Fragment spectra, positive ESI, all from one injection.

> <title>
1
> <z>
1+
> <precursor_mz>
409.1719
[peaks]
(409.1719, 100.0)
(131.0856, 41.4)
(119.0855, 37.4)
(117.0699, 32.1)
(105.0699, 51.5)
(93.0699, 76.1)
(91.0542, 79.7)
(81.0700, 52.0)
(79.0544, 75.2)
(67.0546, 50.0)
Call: Formula candidates: C17H29O11+, score 0.17. Fragments with one fitting formula: 119.0855 C9H11+, 117.0699 C9H9+, 105.0699 C8H9+, 93.0699 C7H9+, 91.0542 C7H7+, 81.0700 C6H9+, 79.0544 C6H7+, 67.0546 C5H7+. Possible markers: 91.0542 (benzyl or tropylium). Retention 4.9 min.

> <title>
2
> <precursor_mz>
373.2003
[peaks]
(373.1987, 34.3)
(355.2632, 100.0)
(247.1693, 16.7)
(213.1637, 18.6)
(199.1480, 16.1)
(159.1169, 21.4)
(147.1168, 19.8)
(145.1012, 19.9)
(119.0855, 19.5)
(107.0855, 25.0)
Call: Fragments with one fitting formula: 159.1169 C12H15+, 147.1168 C11H15+, 145.1012 C11H13+, 119.0855 C9H11+, 107.0855 C8H11+. Retention 4.9 min.

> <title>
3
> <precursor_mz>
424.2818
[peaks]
(424.2820, 9.9) "precursor"
(184.0733, 13.4) "C5H15NO4P+"
(124.9998, 7.3) "C2H6O4P+"
(104.1070, 100.0) "C5H14NO+"
(86.0965, 12.1) "C5H12N+"
(60.0812, 4.3) "C3H10N+"
Call: A weak lead: LPC O-12:1, C20H42NO6P, [M+H]+. (p = 0.63). Retention 4.9 min.

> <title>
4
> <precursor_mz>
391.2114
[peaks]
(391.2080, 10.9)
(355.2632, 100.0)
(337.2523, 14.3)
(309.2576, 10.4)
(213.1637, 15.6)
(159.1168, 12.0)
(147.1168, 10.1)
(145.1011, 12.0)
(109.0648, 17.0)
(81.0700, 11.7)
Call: Tentative composition C22H31O6+. This scan alone may not settle the call. Some main peaks are unassigned, so the spectrum may be mixed. Retention 5.0 min.

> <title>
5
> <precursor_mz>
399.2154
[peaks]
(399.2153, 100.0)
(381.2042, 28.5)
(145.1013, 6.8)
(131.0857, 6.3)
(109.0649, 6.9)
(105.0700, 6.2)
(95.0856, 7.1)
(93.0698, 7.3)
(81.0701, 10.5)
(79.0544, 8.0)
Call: Formula candidates: C23H28N4NaO+, score 0.13. Losses from the precursor: H2O to 381.2042. Fragments with one fitting formula: 145.1013 C11H13+, 109.0649 C7H9O+, 105.0700 C8H9+, 95.0856 C7H11+, 93.0698 C7H9+, 81.0701 C6H9+, 79.0544 C6H7+. Retention 5.0 min.

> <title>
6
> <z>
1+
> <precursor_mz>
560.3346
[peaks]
(560.3340, 5.9) "precursor"
(184.0734, 100.0) "C5H15NO4P+"
(124.9998, 7.4) "C2H6O4P+"
(104.1070, 92.7) "C5H14NO+"
(86.0966, 21.7) "C5H12N+"
(60.0813, 6.3) "C3H10N+"
Call: Ion C28H51NO8P+, likely [M+H]+ of C28H50NO8P; structure open. Class: Glycerophospholipids. (p = 0.98). Retention 5.1 min.

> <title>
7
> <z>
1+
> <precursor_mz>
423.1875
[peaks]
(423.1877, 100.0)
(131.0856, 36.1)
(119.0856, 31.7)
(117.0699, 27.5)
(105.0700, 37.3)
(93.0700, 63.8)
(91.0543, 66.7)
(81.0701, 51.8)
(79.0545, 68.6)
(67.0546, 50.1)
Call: Formula candidates: C18H31O11+, score 0.24. Fragments with one fitting formula: 119.0856 C9H11+, 117.0699 C9H9+, 105.0700 C8H9+, 93.0700 C7H9+, 91.0543 C7H7+, 81.0701 C6H9+, 79.0545 C6H7+, 67.0546 C5H7+. Possible markers: 91.0543 (benzyl or tropylium). Retention 5.1 min.

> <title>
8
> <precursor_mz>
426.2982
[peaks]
(426.2968, 9.8) "precursor"
(184.0734, 13.6) "C5H15NO4P+"
(124.9998, 6.0) "C2H6O4P+"
(104.1070, 100.0) "C5H14NO+"
(86.0965, 11.4) "C5H12N+"
(81.0701, 4.0) "C6H9+"
(67.0546, 4.4) "C5H7+"
(60.0812, 4.6) "C3H10N+"
Call: A weak lead: LPC O-12:0, C20H44NO6P, [M+H]+. (p = 0.62). Retention 5.2 min.

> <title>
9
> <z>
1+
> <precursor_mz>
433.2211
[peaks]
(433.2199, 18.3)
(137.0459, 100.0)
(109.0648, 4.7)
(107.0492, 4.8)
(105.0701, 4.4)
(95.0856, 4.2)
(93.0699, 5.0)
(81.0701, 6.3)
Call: Fragments with one fitting formula: 137.0459 C5H5N4O+, 93.0699 C7H9+, 81.0701 C6H9+. Retention 5.2 min.

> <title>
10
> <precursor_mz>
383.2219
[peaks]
(383.2212, 96.1) "precursor"
(365.3209, 100.0)
(337.1803, 55.7) "C22H25O3+ (loss of C2H6O)"
(119.0856, 45.8) "C9H11+"
(109.1012, 49.8) "C8H13+"
(107.0856, 66.0) "C8H11+"
(95.0856, 70.4) "C7H11+"
(93.0700, 47.9) "C7H9+"
(81.0701, 80.1) "C6H9+"
(69.0702, 45.5) "C5H9+"
Call: The ion is C24H31O4+. (p = 0.97). Retention 5.2 min.

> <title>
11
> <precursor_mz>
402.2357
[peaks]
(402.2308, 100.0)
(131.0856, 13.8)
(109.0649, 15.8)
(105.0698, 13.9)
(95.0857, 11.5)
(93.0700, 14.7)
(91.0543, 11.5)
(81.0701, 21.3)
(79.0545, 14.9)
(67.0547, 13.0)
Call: The ion is C24H33O5+. The selected precursor is its M+1 isotope peak. (p = 0.95). Retention 5.2 min.

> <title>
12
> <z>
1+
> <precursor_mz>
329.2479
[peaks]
(329.2473, 100.0) "precursor"
(283.2054, 28.4) "C20H27O+ (loss of C2H6O)"
(241.1952, 30.4) "C18H25+ (loss of C4H8O2)"
(171.1170, 25.6) "C13H15+"
(157.1012, 21.9) "C12H13+"
(145.1013, 23.3) "C11H13+"
(143.0856, 23.8) "C11H11+"
(131.0856, 32.6)
(129.0699, 19.6) "C10H9+"
(117.0699, 23.5) "C9H9+"
Call: Likely the lipid FA 22:5;O (C22H34O3, [M+H-H2O]+). (p = 0.77). Retention 5.2 min.

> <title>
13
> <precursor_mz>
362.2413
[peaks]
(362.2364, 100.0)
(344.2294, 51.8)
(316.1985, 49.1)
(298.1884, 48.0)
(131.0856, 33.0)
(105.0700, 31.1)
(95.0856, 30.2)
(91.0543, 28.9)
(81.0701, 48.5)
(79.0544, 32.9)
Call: The ion is C22H33O4+. The selected precursor is its M+1 isotope peak. (p = 0.90). Retention 5.2 min.

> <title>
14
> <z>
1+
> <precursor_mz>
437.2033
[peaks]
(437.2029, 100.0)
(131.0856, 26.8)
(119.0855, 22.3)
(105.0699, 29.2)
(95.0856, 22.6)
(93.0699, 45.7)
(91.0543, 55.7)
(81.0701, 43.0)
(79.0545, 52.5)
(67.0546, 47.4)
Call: Formula candidates: C19H33O11+, score 0.45. Fragments with one fitting formula: 119.0855 C9H11+, 105.0699 C8H9+, 95.0856 C7H11+, 93.0699 C7H9+, 91.0543 C7H7+, 81.0701 C6H9+, 79.0545 C6H7+, 67.0546 C5H7+. Possible markers: 91.0543 (benzyl or tropylium). Retention 5.3 min.

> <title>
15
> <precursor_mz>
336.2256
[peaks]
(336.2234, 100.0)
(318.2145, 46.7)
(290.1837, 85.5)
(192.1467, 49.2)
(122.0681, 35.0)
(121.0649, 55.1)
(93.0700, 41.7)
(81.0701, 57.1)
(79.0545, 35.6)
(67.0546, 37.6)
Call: Ion C20H31O4+, likely [M+H]+ of C20H30O4; structure open. The selected precursor is its M+1 isotope peak. (p = 0.75). Retention 5.3 min.

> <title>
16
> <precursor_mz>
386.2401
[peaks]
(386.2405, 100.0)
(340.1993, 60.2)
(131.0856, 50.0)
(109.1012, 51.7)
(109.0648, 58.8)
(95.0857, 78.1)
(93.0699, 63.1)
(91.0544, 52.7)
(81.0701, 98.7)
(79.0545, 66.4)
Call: Losses from the precursor: C2H6O to 340.1993. Fragments with one fitting formula: 109.1012 C8H13+, 109.0648 C7H9O+, 95.0857 C7H11+, 93.0699 C7H9+, 91.0544 C7H7+, 81.0701 C6H9+, 79.0545 C6H7+. Possible markers: 91.0544 (benzyl or tropylium). Retention 5.3 min.

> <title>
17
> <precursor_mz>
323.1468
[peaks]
(323.1465, 100.0) "precursor"
(305.1890, 35.2)
(251.1240, 17.6)
(181.1013, 16.8) "C14H13+"
(131.0856, 16.2)
(109.0649, 25.4) "C7H9O+"
(105.0700, 16.3) "C8H9+"
(93.0700, 18.6) "C7H9+"
(81.0701, 32.9) "C6H9+"
(79.0545, 16.2) "C6H7+"
Call: Tentative composition C15H24NaO6+. This scan alone may not settle the call. (p = 0.80). Retention 5.3 min.

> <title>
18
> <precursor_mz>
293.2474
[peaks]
(293.2476, 51.5) "precursor"
(135.1168, 29.8) "C10H15+"
(121.1012, 48.9) "C9H13+"
(109.1012, 50.2) "C8H13+"
(107.0856, 49.0) "C8H11+"
(95.0856, 96.0) "C7H11+"
(93.0700, 45.4) "C7H9+"
(81.0701, 100.0) "C6H9+"
(79.0544, 29.7) "C6H7+"
(67.0546, 58.0) "C5H7+"
Call: A weak lead: FA 18:3 methyl ester, C19H32O2, [M+H]+. (p = 0.57). Retention 5.4 min.

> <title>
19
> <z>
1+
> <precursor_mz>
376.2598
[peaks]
(376.2596, 100.0) "precursor"
(358.2491, 1.9) "C21H32N3O2+ (loss of H2O)"
(302.1864, 15.4) "C17H24N3O2+ (loss of C4H10O)"
(293.1861, 7.4) "C16H25N2O3+ (loss of C5H9N)"
(292.2018, 6.2) "C16H26N3O2+ (*Nc1cc(NC(=O)C(C)(C)C)cc(NC(=O)C(C)(C)C)c1)"
(275.1754, 3.3) "C16H23N2O2+ (*c1cc(NC(=O)C(C)(C)C)cc(NC(=O)C(C)(C)C)c1)"
(218.1292, 1.6) "C12H16N3O+"
(209.1286, 6.6) "C11H17N2O2+"
(126.0551, 1.3) "C6H8NO2+"
(57.0704, 11.4) "C4H9+ (*C(C)(C)C)"
Call: [M+H]+ of C21H33N3O3, probably CC(C)(C)C(=O)Nc1cc(NC(=O)C(C)(C)C)cc(NC(=O)C(C)(C)C)c1. Class: Benzene and substituted derivatives. (p = 0.75). Retention 5.4 min.
Chance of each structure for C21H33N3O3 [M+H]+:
- CC(C)(C)C(=O)Nc1cc(NC(=O)C(C)(C)C)cc(NC(=O)C(C)(C)C)c1 (75%)
- something else (25%)

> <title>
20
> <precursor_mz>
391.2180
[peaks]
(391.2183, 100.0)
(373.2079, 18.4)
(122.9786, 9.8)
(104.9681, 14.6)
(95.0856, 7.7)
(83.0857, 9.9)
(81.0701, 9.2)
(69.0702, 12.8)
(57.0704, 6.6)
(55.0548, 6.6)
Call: Losses from the precursor: H2O to 373.2079. Fragments with one fitting formula: 95.0856 C7H11+, 83.0857 C6H11+, 81.0701 C6H9+, 69.0702 C5H9+, 57.0704 C4H9+, 55.0548 C4H7+. Retention 5.4 min.

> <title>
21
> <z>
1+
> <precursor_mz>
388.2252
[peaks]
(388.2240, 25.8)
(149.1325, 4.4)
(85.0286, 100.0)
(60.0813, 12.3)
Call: Formula candidates: C19H35NO5P+, score 0.12. Fragments with one fitting formula: 85.0286 C4H5O2+, 60.0813 C3H10N+. Possible markers: 85.0286 (the acylcarnitine marker). Retention 5.4 min.

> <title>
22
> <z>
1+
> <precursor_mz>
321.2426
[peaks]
(321.2420, 31.9) "precursor"
(303.2320, 100.0) "C20H31O2+ (loss of H2O)"
(275.2368, 20.4) "C19H31O+ (loss of CH2O2)"
(163.1119, 18.9) "C11H15O+"
(151.1119, 33.6) "C10H15O+"
(149.0962, 9.6) "C10H13O+"
(147.1169, 12.5) "C11H15+"
(135.1168, 12.5) "C10H15+"
(107.0856, 8.5) "C8H11+"
(69.0702, 9.4) "C5H9+"
Call: Tentatively 12,15-Epoxy-13,14-dimethyloctadeca-12,14,16-trienoic acid, CC=Cc1oc(CCCCCCCCCCC(=O)O)c(C)c1C or a related isomer (C20H32O3, [M+H]+). (p = 0.57). Retention 5.5 min.
Chance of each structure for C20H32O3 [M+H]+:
- 12,15-Epoxy-13,14-dimethyloctadeca-12,14,16-trienoic acid, CC=Cc1oc(CCCCCCCCCCC(=O)O)c(C)c1C (57%)
- 6-Oxocativic acid, CC1=CC(=O)C2C(C)(C)CCCC2(C)C1CCC(C)CC(=O)O (6%)
- something else (37%)

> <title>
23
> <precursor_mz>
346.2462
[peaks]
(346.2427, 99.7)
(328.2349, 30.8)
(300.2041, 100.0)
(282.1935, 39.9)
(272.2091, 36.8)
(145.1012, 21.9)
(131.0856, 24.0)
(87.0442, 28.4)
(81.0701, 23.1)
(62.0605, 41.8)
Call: Losses from the precursor: H2O to 328.2349, C2H6O to 300.2041. Fragments with one fitting formula: 145.1012 C11H13+, 87.0442 C4H7O2+, 81.0701 C6H9+, 62.0605 C2H8NO+. Retention 5.5 min.

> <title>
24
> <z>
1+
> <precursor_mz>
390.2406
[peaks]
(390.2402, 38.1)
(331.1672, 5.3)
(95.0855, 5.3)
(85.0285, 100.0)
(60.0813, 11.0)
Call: Formula candidates: C19H37NO5P+, score 0.37. Fragments with one fitting formula: 95.0855 C7H11+, 85.0285 C4H5O2+, 60.0813 C3H10N+. Possible markers: 85.0285 (the acylcarnitine marker). Retention 5.5 min.

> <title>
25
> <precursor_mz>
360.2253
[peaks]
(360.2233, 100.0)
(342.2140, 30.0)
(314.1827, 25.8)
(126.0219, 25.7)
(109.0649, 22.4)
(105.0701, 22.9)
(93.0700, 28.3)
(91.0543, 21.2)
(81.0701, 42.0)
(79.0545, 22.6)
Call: The ion is C22H31O4+. The selected precursor is its M+1 isotope peak. (p = 0.95). Retention 5.5 min.

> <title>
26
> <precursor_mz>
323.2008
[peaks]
(305.2114, 100.0)
(305.1863, 50.0)
(263.1794, 49.8) "C20H23+ (loss of C2H4O2)"
(209.1327, 47.6) "C16H17+"
(167.0855, 47.5) "C13H11+"
(95.0856, 59.1) "C7H11+"
(93.0700, 68.3) "C7H9+"
(91.0543, 48.0) "C7H7+"
(81.0701, 92.7) "C6H9+"
(79.0545, 51.5) "C6H7+"
Call: The ion is C22H27O2+. (p = 0.99). Retention 5.5 min.

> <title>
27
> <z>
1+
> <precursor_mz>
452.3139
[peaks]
(452.3139, 10.5) "precursor"
(184.0734, 13.6) "C5H15NO4P+"
(124.9999, 7.3) "C2H6O4P+"
(104.1070, 100.0) "C5H14NO+"
(86.0966, 11.7) "C5H12N+"
Call: Ion C22H47NO6P+, likely [M+H]+ of C22H46NO6P; structure open. Class: Glycerophospholipids. (p = 0.95). Retention 5.5 min.

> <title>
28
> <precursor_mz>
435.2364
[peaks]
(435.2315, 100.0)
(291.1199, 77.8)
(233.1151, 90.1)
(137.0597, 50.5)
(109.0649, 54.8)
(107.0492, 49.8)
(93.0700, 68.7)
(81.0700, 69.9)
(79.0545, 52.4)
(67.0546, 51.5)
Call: Formula candidates: C22H36NaO7+, score 0.10. Fragments with one fitting formula: 109.0649 C7H9O+, 107.0492 C7H7O+, 93.0700 C7H9+, 81.0700 C6H9+, 79.0545 C6H7+, 67.0546 C5H7+. Retention 5.6 min.

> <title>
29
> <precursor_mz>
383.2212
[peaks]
(383.2206, 100.0) "precursor"
(365.2094, 42.3)
(337.1799, 19.1) "C22H25O3+ (loss of C2H6O)"
(135.0805, 12.0) "C9H11O+"
(107.0491, 18.7) "C7H7O+"
(105.0699, 12.7) "C8H9+"
(95.0856, 12.7) "C7H11+"
(93.0700, 16.3) "C7H9+"
(81.0700, 18.6) "C6H9+"
(79.0544, 15.1) "C6H7+"
Call: Tentative composition C24H31O4+. (p = 0.88). Retention 5.6 min.

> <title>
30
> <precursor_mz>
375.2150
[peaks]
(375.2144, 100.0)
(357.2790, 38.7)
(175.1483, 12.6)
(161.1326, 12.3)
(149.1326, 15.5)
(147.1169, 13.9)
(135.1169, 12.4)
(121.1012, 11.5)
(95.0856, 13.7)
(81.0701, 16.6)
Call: Fragments with one fitting formula: 161.1326 C12H17+, 149.1326 C11H17+, 147.1169 C11H15+, 135.1169 C10H15+, 121.1012 C9H13+, 95.0856 C7H11+, 81.0701 C6H9+. Retention 5.7 min.

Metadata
Source given for the study: environmental samples
Acquired on: Q Exactive
Method: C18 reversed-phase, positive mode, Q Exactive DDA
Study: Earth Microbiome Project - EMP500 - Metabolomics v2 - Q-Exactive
